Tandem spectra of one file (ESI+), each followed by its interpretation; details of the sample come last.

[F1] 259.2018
83.0858 3
88.0759 3
100.1122 80 C6H14N+
111.0443 7 C6H7O2+
113.0599 3
114.0915 8 C6H12NO+
115.0756 3
117.1387 7 C6H17N2+
142.0323 19
170.0271 4
191.1397 3 C8H19N2O3+ (loss of C5H8)
209.1651 22 C12H21N2O+ (loss of CH6O2)
210.1493 4 C12H20NO2+ (loss of CH7NO)
217.1186 12
227.1756 10 C12H23N2O2+ (loss of CH4O)
242.1042 3
259.2025 100 C13H27N2O3+ (precursor)
-> [M+H]+ of C13H26N2O3; a weak lead is 7-(6-aminohexylamino)-7-oxoheptanoic acid, NCCCCCCNC(=O)CCCCCC(=O)O or something close to it. Class: Fatty Acyls. Observed at 2.5 min.
Candidates for C13H26N2O3 [M+H]+, with the chance of each: 7-(6-aminohexylamino)-7-oxoheptanoic acid, NCCCCCCNC(=O)CCCCCC(=O)O 16%; not listed 84%

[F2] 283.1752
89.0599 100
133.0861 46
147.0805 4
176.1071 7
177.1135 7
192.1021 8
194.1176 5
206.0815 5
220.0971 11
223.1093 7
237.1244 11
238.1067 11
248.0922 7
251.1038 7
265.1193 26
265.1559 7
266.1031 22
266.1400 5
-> Small ions: 89.0599 C4H9O2+. Often a marker: 89.0599 (polyethylene glycol unit); isomers are possible. Candidate ion formulas, none certain: C12H27O7+ 0.09. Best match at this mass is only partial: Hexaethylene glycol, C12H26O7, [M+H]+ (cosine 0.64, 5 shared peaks). Observed at 2.5 min.

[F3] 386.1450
85.0286 31 C4H5O2+
99.0441 29 C5H7O2+
111.0441 22 C6H7O2+
141.0550 19 C7H9O3+
155.0340 76 C7H7O4+
173.0448 28 C7H9O5+
259.0972 25 C15H15O4+
287.0919 36 C16H15O5+ (loss of CH9NO4)
287.1277 25
305.1028 50 C16H17O6+ (loss of CH7NO3)
315.1231 20
323.1153 33
333.0976 52 C17H17O7+ (loss of 2 H2O + NH3)
333.1342 36
351.1093 100
351.1449 29
369.1187 68 C17H21O9+ (loss of NH3)
386.1473 18 C17H24NO9+ (precursor)
-> Likely formula C17H20O9 ([M+NH4]+, ion C17H24NO9+). Observed at 2.5 min.

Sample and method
Source given for the study: Ocean Environmental Samples
Instrument: Q Exactive
Sample metadata: method: Q Exactive
Study: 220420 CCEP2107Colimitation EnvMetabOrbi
Keywords: Ocean
Accession: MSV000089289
